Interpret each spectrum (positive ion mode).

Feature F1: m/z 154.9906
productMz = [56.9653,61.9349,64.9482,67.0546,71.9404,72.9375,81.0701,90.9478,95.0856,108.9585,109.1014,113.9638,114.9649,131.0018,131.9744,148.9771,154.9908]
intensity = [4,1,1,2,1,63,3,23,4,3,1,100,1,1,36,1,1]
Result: Likely inorganic or metal-containing ion. Confidence 0.80. It comes off at 4.6 min.

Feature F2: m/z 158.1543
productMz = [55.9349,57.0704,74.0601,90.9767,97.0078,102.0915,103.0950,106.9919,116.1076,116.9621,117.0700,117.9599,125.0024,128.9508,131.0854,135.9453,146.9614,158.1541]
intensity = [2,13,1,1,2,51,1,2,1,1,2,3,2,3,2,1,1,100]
ann = ["","C4H9+ (C5H11NO lost)","","","","C5H12NO+ (C4H8 lost)","","","","","","","","","","","","precursor"]
Result: Composition C9H20NO+; not identified further. This scan alone may not settle the call. Confidence 0.94. It comes off at 4.6 min.

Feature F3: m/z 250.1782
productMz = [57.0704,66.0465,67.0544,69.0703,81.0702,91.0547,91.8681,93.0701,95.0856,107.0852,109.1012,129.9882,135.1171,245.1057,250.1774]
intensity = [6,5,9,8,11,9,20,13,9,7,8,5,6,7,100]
ann = ["C4H9+ (C9H16NNaO2 lost)","","C5H7+ (C8H18NNaO2 lost)","C5H9+ (C8H16NNaO2 lost)","C6H9+ (C7H16NNaO2 lost)","C7H7+ (C6H18NNaO2 lost)","","C7H9+ (C6H16NNaO2 lost)","C7H11+ (C6H14NNaO2 lost)","C8H11+ (C5H14NNaO2 lost)","C8H13+ (C5H12NNaO2 lost)","","C10H15+ (C3H10NNaO2 lost)","","precursor"]
Result: Ion C13H25NNaO2+, likely [M+Na]+ of C13H25NO2; structure open. This ion alone may not settle the call. Confidence 0.78. It comes off at 4.6 min.

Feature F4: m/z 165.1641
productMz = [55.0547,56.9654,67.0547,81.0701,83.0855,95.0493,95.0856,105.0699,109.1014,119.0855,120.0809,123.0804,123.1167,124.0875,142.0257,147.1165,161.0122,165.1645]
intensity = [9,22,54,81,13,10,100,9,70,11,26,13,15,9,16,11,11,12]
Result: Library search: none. Formula candidates: C12H21+ (score 0.87, explains 53%). If C12H21+: fragments: 123.1167 C9H15+, 109.1014 C8H13+, 95.0856 C7H11+, 83.0855 C6H11+, 81.0701 C6H9+, 67.0547 C5H7+, 55.0547 C4H7+. Losses from the precursor: C3H6 to 123.1167, C4H8 to 109.1014. It comes off at 4.6 min.

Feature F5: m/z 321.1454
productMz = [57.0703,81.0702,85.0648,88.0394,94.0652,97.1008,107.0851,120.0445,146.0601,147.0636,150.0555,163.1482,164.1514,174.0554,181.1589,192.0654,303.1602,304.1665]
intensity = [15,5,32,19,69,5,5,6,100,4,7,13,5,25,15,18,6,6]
ann = ["C4H9+","C6H9+","C5H9O+","C3H6NO2+","C6H8N+","C7H13+","C8H11+","C7H6NO+","C9H8NO+ (C7H13NO4 lost)","","C8H8NO2+ (C8H13NO3 lost)","C12H19+ (C4H2N2O5 lost)","","C10H8NO2+ (C6H13NO3 lost)","","C10H10NO3+ (C6H11NO2 lost)","",""]
Result: Ion C16H21N2O5+, likely [M+H]+ of C16H20N2O5; structure open. Confidence 0.86. It comes off at 4.7 min.

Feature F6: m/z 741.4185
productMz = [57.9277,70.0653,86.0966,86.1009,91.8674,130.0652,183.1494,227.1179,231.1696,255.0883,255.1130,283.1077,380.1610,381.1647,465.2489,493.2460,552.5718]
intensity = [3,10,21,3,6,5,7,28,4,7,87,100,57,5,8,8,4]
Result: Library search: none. Formula: undetermined. Low-mass fragments fit 86.0966 C5H12N+, 70.0653 C4H8N+. Possible markers: 86.0966 (leucine or isoleucine immonium). It comes off at 4.7 min.

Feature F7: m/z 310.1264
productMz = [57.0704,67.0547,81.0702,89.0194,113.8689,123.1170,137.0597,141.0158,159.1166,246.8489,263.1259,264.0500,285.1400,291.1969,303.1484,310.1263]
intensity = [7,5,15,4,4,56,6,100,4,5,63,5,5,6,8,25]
ann = ["C4H9+","C5H7+","C6H9+","","","C9H15+ (C4H6NNaO6 lost)","C8H9O2+ (C5H12NNaO4 lost)","C4H6NaO4+ (C9H15NO2 lost)","C12H15+ (CH6NNaO6 lost)","","","","","","","precursor"]
Result: Tentative composition C13H21NNaO6+. Confidence 0.62. It comes off at 4.8 min.

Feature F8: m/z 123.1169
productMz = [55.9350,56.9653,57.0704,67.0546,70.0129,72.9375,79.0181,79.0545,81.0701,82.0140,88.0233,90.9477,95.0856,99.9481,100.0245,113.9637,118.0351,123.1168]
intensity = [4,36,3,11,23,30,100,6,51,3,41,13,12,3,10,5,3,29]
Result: Composition C9H15+; not identified further. Some main peaks are unassigned, so the spectrum may be mixed. It comes off at 4.8 min.

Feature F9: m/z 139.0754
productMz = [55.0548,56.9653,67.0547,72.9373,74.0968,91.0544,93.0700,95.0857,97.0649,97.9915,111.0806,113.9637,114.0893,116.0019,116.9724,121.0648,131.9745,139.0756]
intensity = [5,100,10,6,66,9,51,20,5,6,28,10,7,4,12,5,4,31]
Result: Composition C8H11O2+; not identified further. Some main peaks are unassigned, so the spectrum may be mixed. It comes off at 4.8 min.

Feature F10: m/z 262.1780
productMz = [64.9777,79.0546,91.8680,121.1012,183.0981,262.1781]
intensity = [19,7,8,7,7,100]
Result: Composition C14H25NNaO2+; not identified further. This ion alone may not settle the call. It comes off at 4.9 min.

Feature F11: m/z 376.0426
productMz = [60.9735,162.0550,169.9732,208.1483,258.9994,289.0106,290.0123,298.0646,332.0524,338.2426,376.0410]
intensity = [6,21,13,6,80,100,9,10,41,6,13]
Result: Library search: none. Formula candidates: C16H14N3O4S2+ (score 0.89, explains 78%). If right, neutral C16H13N3O4S2, [M+H]+. If C16H14N3O4S2+: fragment formulas: 332.0524 C15H14N3O2S2+, 298.0646 C15H12N3O2S+, 289.0106 C13H9N2O2S2+, 258.9994 C12H7N2OS2+, 169.9732 C6H4NOS2+, 162.0550 C9H8NO2+, 60.9735 CHOS+. Losses from the precursor: CO2 to 332.0524. It comes off at 4.9 min.

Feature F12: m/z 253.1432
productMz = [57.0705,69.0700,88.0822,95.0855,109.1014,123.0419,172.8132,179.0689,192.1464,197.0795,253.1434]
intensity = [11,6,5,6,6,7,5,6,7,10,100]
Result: Tentative composition C14H21O4+. This ion alone may not settle the call. It comes off at 4.9 min.

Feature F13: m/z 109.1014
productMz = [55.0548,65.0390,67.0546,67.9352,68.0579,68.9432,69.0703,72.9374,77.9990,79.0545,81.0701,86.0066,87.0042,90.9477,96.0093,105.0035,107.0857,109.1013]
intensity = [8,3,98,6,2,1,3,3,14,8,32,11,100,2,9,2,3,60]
ann = ["C4H7+ (C4H6 lost)","","C5H7+ (C3H6 lost)","","","","","","","C6H7+ (C2H6 lost)","C6H9+ (C2H4 lost)","","","","","","","precursor"]
Result: Composition C8H13+; not identified further. Confidence 1.00. It comes off at 5.0 min.

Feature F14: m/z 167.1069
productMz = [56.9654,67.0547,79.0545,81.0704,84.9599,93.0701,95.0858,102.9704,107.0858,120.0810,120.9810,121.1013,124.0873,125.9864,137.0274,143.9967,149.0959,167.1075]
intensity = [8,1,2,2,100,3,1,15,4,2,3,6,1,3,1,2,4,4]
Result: Tentative composition C10H15O2+. Some main peaks are unassigned, so the spectrum may be mixed. It comes off at 5.0 min.

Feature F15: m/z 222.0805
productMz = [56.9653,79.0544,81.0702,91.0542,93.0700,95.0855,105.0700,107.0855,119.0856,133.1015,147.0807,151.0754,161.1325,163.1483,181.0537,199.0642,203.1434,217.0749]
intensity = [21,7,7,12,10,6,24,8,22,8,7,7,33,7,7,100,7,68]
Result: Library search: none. Formula: undetermined. Low-mass fragments fit 133.1015 C10H13+, 119.0856 C9H11+, 107.0855 C8H11+, 105.0700 C8H9+, 95.0855 C7H11+, 93.0700 C7H9+, 91.0542 C7H7+, 81.0702 C6H9+, 79.0544 C6H7+. It comes off at 5.0 min.

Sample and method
Organism: Pseudomonas psychrophila
Mass spectrometer: Q Exactive
Preparation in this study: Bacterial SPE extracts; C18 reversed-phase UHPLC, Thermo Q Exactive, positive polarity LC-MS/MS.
Method: C18 RP, positive, Q Exactive
Dataset: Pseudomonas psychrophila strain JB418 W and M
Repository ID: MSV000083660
